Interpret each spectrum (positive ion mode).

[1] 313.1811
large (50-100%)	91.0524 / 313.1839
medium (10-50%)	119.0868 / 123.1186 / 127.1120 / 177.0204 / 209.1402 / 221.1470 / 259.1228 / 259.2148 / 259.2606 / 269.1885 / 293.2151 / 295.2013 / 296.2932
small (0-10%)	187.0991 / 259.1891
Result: Tentative composition C17H29O3S+. The call may need more than this one scan. Much of the strong signal is not assigned to this ion. Retention 5.7 min.

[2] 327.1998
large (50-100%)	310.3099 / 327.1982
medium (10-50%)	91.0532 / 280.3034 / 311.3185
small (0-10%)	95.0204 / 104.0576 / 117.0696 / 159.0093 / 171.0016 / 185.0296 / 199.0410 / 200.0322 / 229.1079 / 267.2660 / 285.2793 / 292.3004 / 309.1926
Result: Tentative composition C18H31O3S+. This scan alone may not settle the call. Much of the strong signal is not assigned to this ion. Retention 6.0 min.

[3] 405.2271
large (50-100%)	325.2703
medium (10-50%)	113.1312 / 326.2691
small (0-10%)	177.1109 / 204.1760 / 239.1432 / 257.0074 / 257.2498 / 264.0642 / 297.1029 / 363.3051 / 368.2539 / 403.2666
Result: Neutral losses: SO3 to 325.2703. Small ions: 113.1312 C8H17+. No formula scored well. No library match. Retention 6.7 min.

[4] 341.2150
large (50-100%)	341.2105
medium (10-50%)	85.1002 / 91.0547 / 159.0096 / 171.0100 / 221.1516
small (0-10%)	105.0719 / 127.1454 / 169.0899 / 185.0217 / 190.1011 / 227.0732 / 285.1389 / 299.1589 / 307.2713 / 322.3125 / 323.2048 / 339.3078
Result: Neutral losses: H2O to 323.2048. Candidate ion formulas, none certain: C19H33O3S+ 0.79. Assuming C19H33O3S+: fragment formulas: 323.2048 C19H31O2S+, 227.0732 C11H15O3S+, 221.1516 C14H21O2+, 171.0100 C7H7O3S+, 159.0096 C6H7O3S+, 105.0719 C5H13S+, 91.0547 C7H7+, 85.1002 C6H13+. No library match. Retention 6.4 min.

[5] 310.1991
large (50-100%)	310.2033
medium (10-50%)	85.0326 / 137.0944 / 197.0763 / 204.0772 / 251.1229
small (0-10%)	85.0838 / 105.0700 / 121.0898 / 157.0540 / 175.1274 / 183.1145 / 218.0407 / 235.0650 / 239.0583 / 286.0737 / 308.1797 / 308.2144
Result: Tentative composition C17H28NO4+. This scan alone may not settle the call. Retention 3.6 min.

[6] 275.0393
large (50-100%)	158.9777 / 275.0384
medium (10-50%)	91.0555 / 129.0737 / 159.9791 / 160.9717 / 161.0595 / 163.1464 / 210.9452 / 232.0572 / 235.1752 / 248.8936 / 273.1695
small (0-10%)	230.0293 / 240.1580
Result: Composition C16H13Cl2+; not identified further. This scan alone may not settle the call. Much of the strong signal is not assigned to this ion. Retention 4.3 min.

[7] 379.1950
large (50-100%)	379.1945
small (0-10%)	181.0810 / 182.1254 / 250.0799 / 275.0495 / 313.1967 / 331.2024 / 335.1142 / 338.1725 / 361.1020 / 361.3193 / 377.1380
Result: Tentative composition C15H32NaO9+. Another ion of the same compound would help confirm this. Retention 2.4 min.

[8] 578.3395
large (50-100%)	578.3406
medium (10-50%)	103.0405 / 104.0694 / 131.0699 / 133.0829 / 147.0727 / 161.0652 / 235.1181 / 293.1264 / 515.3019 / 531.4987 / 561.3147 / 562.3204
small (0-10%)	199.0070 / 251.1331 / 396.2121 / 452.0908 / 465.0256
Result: Neutral losses: NH3 to 561.3147. Small ions: 104.0694 C4H10NO2+. No formula scored well. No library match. Retention 3.1 min.

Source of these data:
Species: Homo sapiens
Mass spectrometer: maXis
Preparation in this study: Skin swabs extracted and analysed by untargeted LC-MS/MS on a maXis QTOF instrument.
Run details: material: skin swab; clinical group: healthy
Study: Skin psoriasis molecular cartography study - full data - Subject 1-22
Keywords: Skin, Psoriasis
Repository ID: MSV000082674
